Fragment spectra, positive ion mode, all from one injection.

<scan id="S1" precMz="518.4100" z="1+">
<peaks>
<ion mz="57.0704" intensity="197" label="C4H9+"/>
<ion mz="67.0546" intensity="106" label="C5H7+"/>
<ion mz="71.0859" intensity="171" label="C5H11+"/>
<ion mz="81.0701" intensity="141" label="C6H9+"/>
<ion mz="83.0857" intensity="177" label="C6H11+"/>
<ion mz="85.1013" intensity="107" label="C6H13+"/>
<ion mz="95.0856" intensity="151" label="C7H11+"/>
<ion mz="97.1013" intensity="414" label="C7H13+"/>
<ion mz="107.0857" intensity="111" label="C8H11+"/>
<ion mz="109.1014" intensity="106" label="C8H13+"/>
<ion mz="123.1170" intensity="101" label="C9H15+"/>
<ion mz="125.0963" intensity="580"/>
<ion mz="171.1017" intensity="136" label="C9H15O3+"/>
<ion mz="189.1124" intensity="535" label="C9H17O4+"/>
<ion mz="227.1282" intensity="999" label="C12H19O4+"/>
<ion mz="228.1317" intensity="123"/>
<ion mz="245.1386" intensity="757" label="C12H21O5+"/>
<ion mz="246.1418" intensity="85"/>
<ion mz="313.2734" intensity="820" label="C19H37O3+"/>
<ion mz="314.2768" intensity="211"/>
<ion mz="483.3682" intensity="292" label="C28H51O6+ (loss of H2O + NH3)"/>
<ion mz="484.3720" intensity="95"/>
</peaks>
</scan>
Best ion formula, uncertain: C28H56NO7+. It comes off at 314 s.

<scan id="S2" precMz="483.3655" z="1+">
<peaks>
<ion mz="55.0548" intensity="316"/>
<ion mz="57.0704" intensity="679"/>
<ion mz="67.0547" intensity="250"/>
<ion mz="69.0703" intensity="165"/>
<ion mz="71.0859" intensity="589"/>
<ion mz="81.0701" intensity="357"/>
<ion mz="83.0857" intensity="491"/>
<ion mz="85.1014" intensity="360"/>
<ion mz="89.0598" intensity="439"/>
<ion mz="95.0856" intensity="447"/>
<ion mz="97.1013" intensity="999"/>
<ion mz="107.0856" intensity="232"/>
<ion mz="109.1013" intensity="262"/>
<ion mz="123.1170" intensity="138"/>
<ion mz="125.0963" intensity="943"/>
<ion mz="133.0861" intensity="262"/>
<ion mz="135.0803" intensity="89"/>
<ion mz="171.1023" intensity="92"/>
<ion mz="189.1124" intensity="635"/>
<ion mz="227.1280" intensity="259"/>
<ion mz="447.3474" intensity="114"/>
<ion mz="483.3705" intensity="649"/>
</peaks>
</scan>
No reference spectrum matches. Ranked ion formulas (unconfirmed): C28H51O6+ (score 0.32, explains 100%). By mass alone: 171.1023 C9H15O3+, 123.1170 C9H15+, 109.1013 C8H13+, 107.0856 C8H11+, 97.1013 C7H13+, 95.0856 C7H11+, 89.0598 C4H9O2+, 85.1014 C6H13+, 83.0857 C6H11+, 81.0701 C6H9+, 71.0859 C5H11+, 69.0703 C5H9+, 67.0547 C5H7+, 57.0704 C4H9+, 55.0548 C4H7+. It comes off at 315 s.

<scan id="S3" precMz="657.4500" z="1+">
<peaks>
<ion mz="57.0704" intensity="430" label="C4H9+"/>
<ion mz="59.0496" intensity="74" label="C3H7O+"/>
<ion mz="67.0546" intensity="70" label="C5H7+"/>
<ion mz="69.0703" intensity="91" label="C5H9+"/>
<ion mz="71.0859" intensity="416" label="C5H11+"/>
<ion mz="73.0287" intensity="231" label="C3H5O2+"/>
<ion mz="81.0702" intensity="212" label="C6H9+"/>
<ion mz="83.0858" intensity="97" label="C6H11+"/>
<ion mz="85.1013" intensity="217" label="C6H13+"/>
<ion mz="87.0442" intensity="246" label="C4H7O2+"/>
<ion mz="89.0598" intensity="999"/>
<ion mz="95.0856" intensity="256" label="C7H11+"/>
<ion mz="107.0858" intensity="73" label="C8H11+"/>
<ion mz="109.1012" intensity="195" label="C8H13+"/>
<ion mz="111.0806" intensity="72" label="C7H11O+"/>
<ion mz="111.1170" intensity="71" label="C8H15+"/>
<ion mz="119.0857" intensity="70" label="C9H11+"/>
<ion mz="121.1011" intensity="86"/>
<ion mz="133.0862" intensity="597"/>
<ion mz="133.1011" intensity="91" label="C10H13+"/>
<ion mz="177.1123" intensity="210"/>
<ion mz="657.4503" intensity="246" label="precursor"/>
</peaks>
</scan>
Likely formula C34H66O10 ([M+Na]+, ion C34H66NaO10+). Likely class: Fatty Acyls. Another ion of the same compound would help confirm this. Estimated probability 0.84. It comes off at 315 s.

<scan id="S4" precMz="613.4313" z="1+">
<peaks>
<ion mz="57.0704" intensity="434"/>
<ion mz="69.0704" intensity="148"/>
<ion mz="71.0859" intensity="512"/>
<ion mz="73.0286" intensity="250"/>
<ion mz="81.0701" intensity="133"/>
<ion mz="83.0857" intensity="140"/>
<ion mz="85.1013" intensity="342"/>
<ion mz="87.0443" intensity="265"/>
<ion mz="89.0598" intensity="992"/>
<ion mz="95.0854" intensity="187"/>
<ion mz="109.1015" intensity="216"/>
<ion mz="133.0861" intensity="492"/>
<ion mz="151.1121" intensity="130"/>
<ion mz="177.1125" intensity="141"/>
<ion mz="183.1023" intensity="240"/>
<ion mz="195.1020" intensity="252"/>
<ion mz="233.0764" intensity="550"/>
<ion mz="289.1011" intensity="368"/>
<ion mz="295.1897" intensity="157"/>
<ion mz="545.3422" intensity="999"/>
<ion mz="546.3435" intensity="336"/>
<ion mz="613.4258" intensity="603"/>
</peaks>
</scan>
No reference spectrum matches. Formula: undetermined. By mass alone: 109.1015 C8H13+, 95.0854 C7H11+, 89.0598 C4H9O2+, 87.0443 C4H7O2+, 85.1013 C6H13+, 83.0857 C6H11+, 81.0701 C6H9+, 73.0286 C3H5O2+, 71.0859 C5H11+, 69.0704 C5H9+, 57.0704 C4H9+. It comes off at 315 s.

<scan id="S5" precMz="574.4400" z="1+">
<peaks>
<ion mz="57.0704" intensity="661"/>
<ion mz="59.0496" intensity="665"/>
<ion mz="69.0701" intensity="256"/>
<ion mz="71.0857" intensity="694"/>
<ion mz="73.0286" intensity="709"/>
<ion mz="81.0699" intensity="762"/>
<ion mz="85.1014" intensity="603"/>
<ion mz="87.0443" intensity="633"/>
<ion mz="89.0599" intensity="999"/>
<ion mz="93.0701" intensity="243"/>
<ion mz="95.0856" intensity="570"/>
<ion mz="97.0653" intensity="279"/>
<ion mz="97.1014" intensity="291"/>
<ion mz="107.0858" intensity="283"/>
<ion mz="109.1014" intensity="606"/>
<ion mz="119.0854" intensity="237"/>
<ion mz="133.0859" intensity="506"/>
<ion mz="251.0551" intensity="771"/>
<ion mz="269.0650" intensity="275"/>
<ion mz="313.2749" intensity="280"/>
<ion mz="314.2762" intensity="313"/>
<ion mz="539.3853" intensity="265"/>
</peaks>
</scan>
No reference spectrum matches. Formula: undetermined. By mass alone: 119.0854 C9H11+, 109.1014 C8H13+, 107.0858 C8H11+, 97.1014 C7H13+, 97.0653 C6H9O+, 95.0856 C7H11+, 93.0701 C7H9+, 89.0599 C4H9O2+, 87.0443 C4H7O2+, 85.1014 C6H13+, 81.0699 C6H9+, 73.0286 C3H5O2+, 71.0857 C5H11+, 69.0701 C5H9+, 59.0496 C3H7O+, 57.0704 C4H9+. It comes off at 316 s.

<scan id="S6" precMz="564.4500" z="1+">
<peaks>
<ion mz="57.0705" intensity="50" label="C4H9+"/>
<ion mz="67.0546" intensity="34"/>
<ion mz="69.0702" intensity="40"/>
<ion mz="71.0858" intensity="34"/>
<ion mz="73.0287" intensity="25"/>
<ion mz="81.0701" intensity="47" label="C6H9+"/>
<ion mz="83.0855" intensity="33"/>
<ion mz="89.0598" intensity="106"/>
<ion mz="95.0855" intensity="35"/>
<ion mz="97.1012" intensity="37"/>
<ion mz="109.1011" intensity="40"/>
<ion mz="133.0861" intensity="52"/>
<ion mz="143.1064" intensity="32"/>
<ion mz="207.1362" intensity="65"/>
<ion mz="235.1303" intensity="31"/>
<ion mz="309.2785" intensity="999" label="C20H37O2+"/>
<ion mz="310.2815" intensity="228"/>
</peaks>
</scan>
Tentatively CCCCCCCCC=CCCCCCCCC(=O)OCCOCCOCCOCCOCCOCCO or a related isomer (C30H58O8, [M+NH4]+). Likely class: Fatty Acyls. Estimated probability 0.68. It comes off at 316 s.
Chance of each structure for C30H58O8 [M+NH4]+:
  CCCCCCCCC=CCCCCCCCC(=O)OCCOCCOCCOCCOCCOCCO: 68%
  none of these: 32%

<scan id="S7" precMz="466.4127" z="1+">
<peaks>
<ion mz="57.0704" intensity="319" label="C4H9+"/>
<ion mz="69.0702" intensity="70" label="C5H9+"/>
<ion mz="71.0858" intensity="348" label="C5H11+"/>
<ion mz="73.0287" intensity="86" label="C3H5O2+"/>
<ion mz="73.0651" intensity="122" label="C4H9O+"/>
<ion mz="81.0702" intensity="141" label="C6H9+"/>
<ion mz="83.0856" intensity="88" label="C6H11+"/>
<ion mz="85.1013" intensity="209" label="C6H13+"/>
<ion mz="89.0598" intensity="999"/>
<ion mz="93.0698" intensity="80" label="C7H9+"/>
<ion mz="95.0855" intensity="86" label="C7H11+"/>
<ion mz="97.1012" intensity="98" label="C7H13+"/>
<ion mz="109.1012" intensity="82" label="C8H13+"/>
<ion mz="117.0914" intensity="146" label="C6H13O2+"/>
<ion mz="121.1015" intensity="37"/>
<ion mz="133.0862" intensity="532"/>
<ion mz="134.0889" intensity="35"/>
<ion mz="139.0757" intensity="36"/>
<ion mz="177.1123" intensity="133"/>
<ion mz="239.1494" intensity="236" label="C10H23O6+"/>
<ion mz="447.3501" intensity="69"/>
<ion mz="449.3836" intensity="68" label="C25H53O6+ (loss of NH3)"/>
</peaks>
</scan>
Tentatively CCCCCCCCCCCCCCCOCCOCCOCCOCCOCCO or a related isomer (C25H52O6, [M+NH4]+). Likely class: Organooxygen compounds. Estimated probability 0.54. It comes off at 316 s.
Chance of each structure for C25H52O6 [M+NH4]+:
  CCCCCCCCCCCCCCCOCCOCCOCCOCCOCCO: 54%
  none of these: 46%

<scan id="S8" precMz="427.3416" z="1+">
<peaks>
<ion mz="57.0704" intensity="62" label="C4H9+"/>
<ion mz="67.0548" intensity="36" label="C5H7+"/>
<ion mz="69.0703" intensity="72" label="C5H9+"/>
<ion mz="71.0859" intensity="69" label="C5H11+"/>
<ion mz="81.0702" intensity="165" label="C6H9+"/>
<ion mz="83.0492" intensity="50" label="C5H7O+"/>
<ion mz="83.0858" intensity="79" label="C6H11+"/>
<ion mz="93.0701" intensity="82" label="C7H9+"/>
<ion mz="95.0856" intensity="183" label="C7H11+"/>
<ion mz="97.0649" intensity="43" label="C6H9O+"/>
<ion mz="97.1013" intensity="61" label="C7H13+"/>
<ion mz="107.0857" intensity="55" label="C8H11+"/>
<ion mz="109.1012" intensity="134" label="C8H13+"/>
<ion mz="111.0807" intensity="42" label="C7H11O+"/>
<ion mz="111.1168" intensity="24" label="C8H15+"/>
<ion mz="119.0855" intensity="43" label="C9H11+"/>
<ion mz="121.1012" intensity="75"/>
<ion mz="123.1167" intensity="53" label="C9H15+"/>
<ion mz="135.1168" intensity="42" label="C10H15+"/>
<ion mz="137.1324" intensity="48" label="C10H17+"/>
<ion mz="365.3412" intensity="69" label="C24H45O2+ (loss of CH2O3)"/>
<ion mz="427.3419" intensity="999" label="precursor"/>
</peaks>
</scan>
Best ion formula, uncertain: C25H47O5+. It comes off at 316 s.

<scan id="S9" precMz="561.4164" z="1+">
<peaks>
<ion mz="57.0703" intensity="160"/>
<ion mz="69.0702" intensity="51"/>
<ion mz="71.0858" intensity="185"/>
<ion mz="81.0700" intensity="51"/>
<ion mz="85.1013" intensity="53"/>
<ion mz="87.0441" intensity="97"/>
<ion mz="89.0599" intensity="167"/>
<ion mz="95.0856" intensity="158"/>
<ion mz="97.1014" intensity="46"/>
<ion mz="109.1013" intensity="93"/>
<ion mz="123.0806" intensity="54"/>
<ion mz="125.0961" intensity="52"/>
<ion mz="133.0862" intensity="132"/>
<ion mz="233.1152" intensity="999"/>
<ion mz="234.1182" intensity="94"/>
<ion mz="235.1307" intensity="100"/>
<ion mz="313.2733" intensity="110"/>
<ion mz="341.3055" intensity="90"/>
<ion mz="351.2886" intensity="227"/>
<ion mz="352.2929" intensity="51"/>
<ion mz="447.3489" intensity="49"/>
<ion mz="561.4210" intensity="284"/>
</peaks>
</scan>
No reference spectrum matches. Formula: undetermined. By mass alone: 109.1013 C8H13+, 95.0856 C7H11+, 89.0599 C4H9O2+, 87.0441 C4H7O2+, 85.1013 C6H13+, 81.0700 C6H9+, 71.0858 C5H11+, 69.0702 C5H9+, 57.0703 C4H9+. It comes off at 317 s.

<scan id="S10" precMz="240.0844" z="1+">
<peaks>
<ion mz="57.0704" intensity="42" label="C4H9+"/>
<ion mz="59.0497" intensity="73" label="C3H7O+"/>
<ion mz="69.0703" intensity="22"/>
<ion mz="73.0287" intensity="72" label="C3H5O2+"/>
<ion mz="81.0702" intensity="37"/>
<ion mz="83.0856" intensity="43" label="C6H11+"/>
<ion mz="86.0601" intensity="50" label="C4H8NO+"/>
<ion mz="87.0442" intensity="743" label="C4H7O2+"/>
<ion mz="88.0477" intensity="35"/>
<ion mz="89.0597" intensity="59" label="C4H9O2+"/>
<ion mz="95.0857" intensity="42" label="C7H11+"/>
<ion mz="105.0337" intensity="93" label="C7H5O+"/>
<ion mz="109.1011" intensity="31"/>
<ion mz="158.0814" intensity="305" label="C7H12NO3+ (loss of C2H3NaO2)"/>
<ion mz="163.0753" intensity="95"/>
<ion mz="172.0970" intensity="999" label="C8H14NO3+ (loss of CHNaO2)"/>
<ion mz="173.1007" intensity="90"/>
<ion mz="240.0845" intensity="129" label="precursor"/>
</peaks>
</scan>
Best ion formula, uncertain: C9H15NNaO5+. Another ion of the same compound would help confirm this. Estimated probability 0.73. It comes off at 318 s.

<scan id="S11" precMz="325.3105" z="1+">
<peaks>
<ion mz="55.0548" intensity="152" label="C4H7+"/>
<ion mz="57.0340" intensity="138" label="C3H5O+"/>
<ion mz="57.0705" intensity="302" label="C4H9+"/>
<ion mz="67.0545" intensity="141" label="C5H7+"/>
<ion mz="69.0702" intensity="314" label="C5H9+"/>
<ion mz="71.0859" intensity="142" label="C5H11+"/>
<ion mz="81.0701" intensity="277" label="C6H9+"/>
<ion mz="83.0857" intensity="306" label="C6H11+"/>
<ion mz="85.0650" intensity="229" label="C5H9O+"/>
<ion mz="85.1011" intensity="108" label="C6H13+"/>
<ion mz="90.9769" intensity="330"/>
<ion mz="95.0857" intensity="435" label="C7H11+"/>
<ion mz="97.1015" intensity="212" label="C7H13+"/>
<ion mz="109.1012" intensity="304" label="C8H13+"/>
<ion mz="111.1169" intensity="120" label="C8H15+"/>
<ion mz="121.1011" intensity="148"/>
<ion mz="123.1169" intensity="158" label="C9H15+"/>
<ion mz="135.1166" intensity="62" label="C10H15+"/>
<ion mz="149.1322" intensity="117" label="C11H17+"/>
<ion mz="284.2941" intensity="146"/>
<ion mz="307.1902" intensity="122"/>
<ion mz="325.3100" intensity="999" label="precursor"/>
</peaks>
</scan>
Probably FA 21:1, C21H40O2, as [M+H]+. Estimated probability 0.79. It comes off at 319 s.

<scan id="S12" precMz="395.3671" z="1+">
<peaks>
<ion mz="57.0704" intensity="999" label="C4H9+"/>
<ion mz="69.0703" intensity="447" label="C5H9+"/>
<ion mz="71.0859" intensity="772" label="C5H11+"/>
<ion mz="81.0701" intensity="825" label="C6H9+"/>
<ion mz="83.0858" intensity="252" label="C6H11+"/>
<ion mz="85.1014" intensity="514" label="C6H13+"/>
<ion mz="89.0599" intensity="811"/>
<ion mz="93.0700" intensity="261" label="C7H9+"/>
<ion mz="95.0857" intensity="543" label="C7H11+"/>
<ion mz="97.1013" intensity="300" label="C7H13+"/>
<ion mz="109.1013" intensity="390" label="C8H13+"/>
<ion mz="116.0531" intensity="378"/>
<ion mz="123.1169" intensity="266" label="C9H15+"/>
<ion mz="133.0865" intensity="441"/>
<ion mz="133.1010" intensity="463" label="C10H13+"/>
<ion mz="145.1012" intensity="716" label="C11H13+"/>
<ion mz="147.1171" intensity="427" label="C11H15+"/>
<ion mz="159.1170" intensity="611" label="C12H15+"/>
<ion mz="172.1151" intensity="366"/>
<ion mz="195.1234" intensity="623"/>
<ion mz="377.3353" intensity="316"/>
<ion mz="395.3679" intensity="735" label="precursor"/>
</peaks>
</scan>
Likely formula C29H50O2 ([M+H-2H2O]+, ion C29H47+). Likely class: Steroids and steroid derivatives. Estimated probability 0.83. It comes off at 319 s.

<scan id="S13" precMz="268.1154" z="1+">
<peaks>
<ion mz="57.0339" intensity="31"/>
<ion mz="57.0704" intensity="51" label="C4H9+"/>
<ion mz="69.0701" intensity="45" label="C5H9+"/>
<ion mz="73.0286" intensity="69" label="C3H5O2+"/>
<ion mz="81.0700" intensity="31"/>
<ion mz="87.0442" intensity="565" label="C4H7O2+"/>
<ion mz="90.9767" intensity="256"/>
<ion mz="95.0854" intensity="67" label="C7H11+"/>
<ion mz="97.1010" intensity="51" label="C7H13+"/>
<ion mz="98.9844" intensity="194"/>
<ion mz="101.0598" intensity="632" label="C5H9O2+"/>
<ion mz="109.1014" intensity="52" label="C8H13+"/>
<ion mz="123.1168" intensity="29"/>
<ion mz="172.0971" intensity="709" label="C8H14NO3+ (loss of C3H5NaO2)"/>
<ion mz="172.9778" intensity="29"/>
<ion mz="173.1000" intensity="89"/>
<ion mz="186.1127" intensity="999" label="C9H16NO3+ (loss of C2H3NaO2)"/>
<ion mz="187.1155" intensity="74"/>
<ion mz="194.0779" intensity="30"/>
<ion mz="208.0949" intensity="63" label="C9H15NNaO3+ (loss of C2H4O2)"/>
<ion mz="251.2000" intensity="29"/>
<ion mz="268.1150" intensity="232" label="precursor"/>
</peaks>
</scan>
Likely formula C11H19NO5 ([M+Na]+, ion C11H19NNaO5+). Another ion of the same compound would help confirm this. Estimated probability 0.71. It comes off at 320 s.

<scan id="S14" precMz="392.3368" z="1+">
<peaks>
<ion mz="55.0548" intensity="36"/>
<ion mz="57.0704" intensity="352" label="C4H9+"/>
<ion mz="59.9908" intensity="24"/>
<ion mz="71.0859" intensity="258" label="C5H11+"/>
<ion mz="73.0288" intensity="999" label="C3H5O2+"/>
<ion mz="74.0319" intensity="23"/>
<ion mz="81.0702" intensity="23"/>
<ion mz="83.0858" intensity="40" label="C6H11+"/>
<ion mz="85.1014" intensity="121" label="C6H13+"/>
<ion mz="87.0443" intensity="62" label="C4H7O2+"/>
<ion mz="89.0598" intensity="386"/>
<ion mz="95.0856" intensity="20"/>
<ion mz="97.1012" intensity="42" label="C7H13+"/>
<ion mz="116.0530" intensity="224"/>
<ion mz="133.0862" intensity="135"/>
<ion mz="149.0236" intensity="205"/>
<ion mz="151.0969" intensity="338" label="C6H15O4+"/>
<ion mz="172.1156" intensity="247"/>
<ion mz="179.0919" intensity="45" label="C7H15O5+"/>
<ion mz="204.0875" intensity="54"/>
<ion mz="347.3161" intensity="57" label="C20H43O4+ (loss of CH3NO)"/>
</peaks>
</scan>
Likely formula C21H42O5 ([M+NH4]+, ion C21H46NO5+). Estimated probability 0.76. It comes off at 321 s.
Chance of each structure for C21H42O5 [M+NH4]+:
  CCCCCCCCCCCCCCOCCOCCOCCOC=O (in silico): 17%
  none of these: 83%

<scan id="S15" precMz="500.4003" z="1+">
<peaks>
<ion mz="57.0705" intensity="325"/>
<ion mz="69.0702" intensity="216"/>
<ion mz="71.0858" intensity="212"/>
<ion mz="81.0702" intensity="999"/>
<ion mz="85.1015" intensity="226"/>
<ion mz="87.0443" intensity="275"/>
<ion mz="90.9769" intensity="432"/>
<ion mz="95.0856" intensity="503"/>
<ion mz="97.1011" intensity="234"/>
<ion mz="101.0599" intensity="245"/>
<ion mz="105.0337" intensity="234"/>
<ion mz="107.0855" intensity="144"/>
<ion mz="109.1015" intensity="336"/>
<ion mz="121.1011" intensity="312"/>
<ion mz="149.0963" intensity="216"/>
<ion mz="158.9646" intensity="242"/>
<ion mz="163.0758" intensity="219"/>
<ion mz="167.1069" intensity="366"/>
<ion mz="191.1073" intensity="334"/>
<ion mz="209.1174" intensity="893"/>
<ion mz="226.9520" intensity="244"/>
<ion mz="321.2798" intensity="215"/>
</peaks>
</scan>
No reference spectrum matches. Formula: undetermined. By mass alone: 109.1015 C8H13+, 107.0855 C8H11+, 97.1011 C7H13+, 95.0856 C7H11+, 87.0443 C4H7O2+, 85.1015 C6H13+, 81.0702 C6H9+, 71.0858 C5H11+, 69.0702 C5H9+, 57.0705 C4H9+. It comes off at 321 s.

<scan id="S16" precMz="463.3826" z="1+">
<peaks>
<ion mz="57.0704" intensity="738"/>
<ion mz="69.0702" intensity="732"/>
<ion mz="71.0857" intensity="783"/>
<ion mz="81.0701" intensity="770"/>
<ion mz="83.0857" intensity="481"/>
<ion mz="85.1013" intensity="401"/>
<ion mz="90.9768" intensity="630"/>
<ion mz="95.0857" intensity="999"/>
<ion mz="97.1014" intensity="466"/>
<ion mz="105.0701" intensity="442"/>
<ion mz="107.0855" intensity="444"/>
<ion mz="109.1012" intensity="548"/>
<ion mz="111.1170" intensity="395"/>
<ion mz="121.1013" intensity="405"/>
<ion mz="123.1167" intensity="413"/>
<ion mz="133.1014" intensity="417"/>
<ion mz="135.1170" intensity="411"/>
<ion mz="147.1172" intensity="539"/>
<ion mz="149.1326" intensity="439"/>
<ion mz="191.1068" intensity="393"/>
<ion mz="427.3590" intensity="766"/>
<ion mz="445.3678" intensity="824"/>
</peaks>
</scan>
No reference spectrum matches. Formula: undetermined. By mass alone: 149.1326 C11H17+, 147.1172 C11H15+, 135.1170 C10H15+, 133.1014 C10H13+, 123.1167 C9H15+, 111.1170 C8H15+, 109.1012 C8H13+, 107.0855 C8H11+, 105.0701 C8H9+, 97.1014 C7H13+, 95.0857 C7H11+, 85.1013 C6H13+, 83.0857 C6H11+, 81.0701 C6H9+, 71.0857 C5H11+, 69.0702 C5H9+, 57.0704 C4H9+. It comes off at 321 s.

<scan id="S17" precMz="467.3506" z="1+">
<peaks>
<ion mz="57.0704" intensity="228" label="C4H9+"/>
<ion mz="71.0858" intensity="187" label="C5H11+"/>
<ion mz="73.0288" intensity="79" label="C3H5O2+"/>
<ion mz="81.0700" intensity="184" label="C6H9+"/>
<ion mz="85.1012" intensity="175" label="C6H13+"/>
<ion mz="87.0441" intensity="56" label="C4H7O2+"/>
<ion mz="89.0599" intensity="539"/>
<ion mz="93.0699" intensity="75" label="C7H9+"/>
<ion mz="95.0856" intensity="239" label="C7H11+"/>
<ion mz="97.1013" intensity="58" label="C7H13+"/>
<ion mz="107.0857" intensity="80" label="C8H11+"/>
<ion mz="109.1014" intensity="197" label="C8H13+"/>
<ion mz="119.0857" intensity="63" label="C9H11+"/>
<ion mz="121.1013" intensity="86"/>
<ion mz="123.1164" intensity="57" label="C9H15+"/>
<ion mz="133.0859" intensity="301"/>
<ion mz="135.1177" intensity="62" label="C10H15+"/>
<ion mz="180.9898" intensity="50"/>
<ion mz="239.1486" intensity="49"/>
<ion mz="399.2839" intensity="66"/>
<ion mz="447.3479" intensity="64"/>
<ion mz="467.3521" intensity="999" label="precursor"/>
</peaks>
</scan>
Best ion formula, uncertain: C29H48NaO3+. Another ion of the same compound would help confirm this. Estimated probability 0.59. It comes off at 321 s.

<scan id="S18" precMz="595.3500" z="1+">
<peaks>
<ion mz="57.0704" intensity="578" label="C4H9+"/>
<ion mz="67.0547" intensity="134" label="C5H7+"/>
<ion mz="69.0703" intensity="262" label="C5H9+"/>
<ion mz="71.0859" intensity="571" label="C5H11+"/>
<ion mz="73.0289" intensity="239" label="C3H5O2+"/>
<ion mz="81.0703" intensity="363" label="C6H9+"/>
<ion mz="85.1015" intensity="395" label="C6H13+"/>
<ion mz="87.0443" intensity="296" label="C4H7O2+"/>
<ion mz="89.0599" intensity="999"/>
<ion mz="93.0701" intensity="213" label="C7H9+"/>
<ion mz="95.0857" intensity="378" label="C7H11+"/>
<ion mz="107.0857" intensity="107" label="C8H11+"/>
<ion mz="109.1014" intensity="216" label="C8H13+"/>
<ion mz="133.0858" intensity="478"/>
<ion mz="139.1122" intensity="251" label="C9H15O+"/>
<ion mz="157.1227" intensity="413" label="C9H17O2+"/>
<ion mz="177.1129" intensity="109"/>
<ion mz="195.1020" intensity="89" label="C11H15O3+"/>
<ion mz="239.1492" intensity="102"/>
<ion mz="297.2802" intensity="396" label="C19H37O2+"/>
<ion mz="365.3427" intensity="231" label="C24H45O2+"/>
<ion mz="595.3430" intensity="228"/>
</peaks>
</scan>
Best ion formula, uncertain: C33H52N2NaO4S+. Another ion of the same compound would help confirm this. Estimated probability 0.81. It comes off at 321 s.

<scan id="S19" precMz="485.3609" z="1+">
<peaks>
<ion mz="57.0704" intensity="84" label="C4H9+"/>
<ion mz="69.0703" intensity="145" label="C5H9+"/>
<ion mz="71.0859" intensity="158" label="C5H11+"/>
<ion mz="81.0702" intensity="194" label="C6H9+"/>
<ion mz="83.0858" intensity="148" label="C6H11+"/>
<ion mz="85.1012" intensity="85" label="C6H13+"/>
<ion mz="93.0699" intensity="138" label="C7H9+"/>
<ion mz="95.0857" intensity="276" label="C7H11+"/>
<ion mz="97.1016" intensity="56" label="C7H13+"/>
<ion mz="99.0442" intensity="74" label="C5H7O2+"/>
<ion mz="109.1010" intensity="81" label="C8H13+"/>
<ion mz="111.0804" intensity="69" label="C7H11O+"/>
<ion mz="123.1170" intensity="68" label="C9H15+"/>
<ion mz="133.0861" intensity="73"/>
<ion mz="147.0807" intensity="60" label="C10H11O+"/>
<ion mz="151.0755" intensity="180" label="C9H11O2+"/>
<ion mz="175.0754" intensity="199" label="C11H11O2+"/>
<ion mz="175.1120" intensity="59" label="C12H15O+"/>
<ion mz="176.0787" intensity="58"/>
<ion mz="193.0861" intensity="358" label="C11H13O3+"/>
<ion mz="211.0965" intensity="236" label="C11H15O4+"/>
<ion mz="485.3617" intensity="999" label="precursor"/>
</peaks>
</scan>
Best ion formula, uncertain: C31H49O4+. This scan alone may not settle the call. Estimated probability 0.79. It comes off at 322 s.

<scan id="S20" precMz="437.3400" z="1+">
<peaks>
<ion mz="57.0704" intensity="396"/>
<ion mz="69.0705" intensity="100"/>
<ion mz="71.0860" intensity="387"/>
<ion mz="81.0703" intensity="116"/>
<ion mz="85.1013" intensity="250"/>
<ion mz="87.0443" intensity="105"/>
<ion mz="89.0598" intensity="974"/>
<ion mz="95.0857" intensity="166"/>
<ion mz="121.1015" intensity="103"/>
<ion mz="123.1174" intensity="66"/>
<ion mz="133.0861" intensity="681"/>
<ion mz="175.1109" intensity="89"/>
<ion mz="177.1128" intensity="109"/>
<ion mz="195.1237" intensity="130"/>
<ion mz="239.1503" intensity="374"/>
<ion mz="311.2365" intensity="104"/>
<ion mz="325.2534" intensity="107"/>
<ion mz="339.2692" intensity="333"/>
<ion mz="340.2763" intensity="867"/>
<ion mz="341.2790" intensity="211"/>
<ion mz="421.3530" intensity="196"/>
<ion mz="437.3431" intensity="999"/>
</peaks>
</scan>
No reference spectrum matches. Formula: undetermined. By mass alone: 123.1174 C9H15+, 95.0857 C7H11+, 89.0598 C4H9O2+, 87.0443 C4H7O2+, 85.1013 C6H13+, 81.0703 C6H9+, 71.0860 C5H11+, 69.0705 C5H9+, 57.0704 C4H9+. It comes off at 323 s.

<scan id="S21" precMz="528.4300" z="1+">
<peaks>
<ion mz="57.0704" intensity="467" label="C4H9+"/>
<ion mz="71.0859" intensity="512" label="C5H11+"/>
<ion mz="73.0288" intensity="850" label="C3H5O2+"/>
<ion mz="81.0701" intensity="447" label="C6H9+"/>
<ion mz="83.0859" intensity="181" label="C6H11+"/>
<ion mz="85.1014" intensity="444" label="C6H13+"/>
<ion mz="87.0444" intensity="178" label="C4H7O2+"/>
<ion mz="89.0599" intensity="999"/>
<ion mz="93.0702" intensity="168" label="C7H9+"/>
<ion mz="95.0493" intensity="304" label="C6H7O+"/>
<ion mz="95.0857" intensity="679" label="C7H11+"/>
<ion mz="97.1014" intensity="174" label="C7H13+"/>
<ion mz="99.0444" intensity="409" label="C5H7O2+"/>
<ion mz="109.1015" intensity="354" label="C8H13+"/>
<ion mz="121.1014" intensity="414"/>
<ion mz="123.1168" intensity="294" label="C9H15+"/>
<ion mz="133.0860" intensity="388"/>
<ion mz="145.1017" intensity="185" label="C11H13+"/>
<ion mz="163.1486" intensity="497" label="C12H19+"/>
<ion mz="187.1487" intensity="399" label="C14H19+"/>
<ion mz="191.1072" intensity="555" label="C12H15O2+"/>
<ion mz="209.1174" intensity="172" label="C12H17O3+"/>
</peaks>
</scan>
Likely formula C30H54O6 ([M+NH4]+, ion C30H58NO6+). This scan alone may not settle the call. Estimated probability 0.81. It comes off at 324 s.

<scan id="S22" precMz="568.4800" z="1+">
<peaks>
<ion mz="57.0704" intensity="274" label="C4H9+"/>
<ion mz="69.0703" intensity="65" label="C5H9+"/>
<ion mz="71.0859" intensity="285" label="C5H11+"/>
<ion mz="73.0288" intensity="23"/>
<ion mz="73.0651" intensity="61" label="C4H9O+"/>
<ion mz="81.0701" intensity="48" label="C6H9+"/>
<ion mz="83.0855" intensity="68" label="C6H11+"/>
<ion mz="85.1015" intensity="162" label="C6H13+"/>
<ion mz="87.0443" intensity="58" label="C4H7O2+"/>
<ion mz="89.0599" intensity="999"/>
<ion mz="95.0855" intensity="21"/>
<ion mz="97.1012" intensity="84" label="C7H13+"/>
<ion mz="107.0703" intensity="20"/>
<ion mz="111.1171" intensity="49" label="C8H15+"/>
<ion mz="117.0910" intensity="46" label="C6H13O2+"/>
<ion mz="133.0861" intensity="552"/>
<ion mz="177.1127" intensity="122"/>
<ion mz="217.1054" intensity="21"/>
<ion mz="327.2004" intensity="60" label="C14H31O8+"/>
<ion mz="447.3480" intensity="46"/>
<ion mz="551.4525" intensity="36"/>
</peaks>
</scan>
Tentatively CCCCCCCCCCCCCCCCOCCOCCOCCOCCOCCOCCOCCO or a related isomer (C30H62O8, [M+NH4]+). Likely class: Organooxygen compounds. Estimated probability 0.66. It comes off at 325 s.
Chance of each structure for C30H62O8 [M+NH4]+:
  CCCCCCCCCCCCCCCCOCCOCCOCCOCCOCCOCCOCCO: 66%
  none of these: 34%

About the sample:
Species: Homo sapiens
Instrument: Q Exactive
Time: day 2
Method: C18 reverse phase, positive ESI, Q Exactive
Extract: ethanol-water (9:1)
Material: arm skin swab
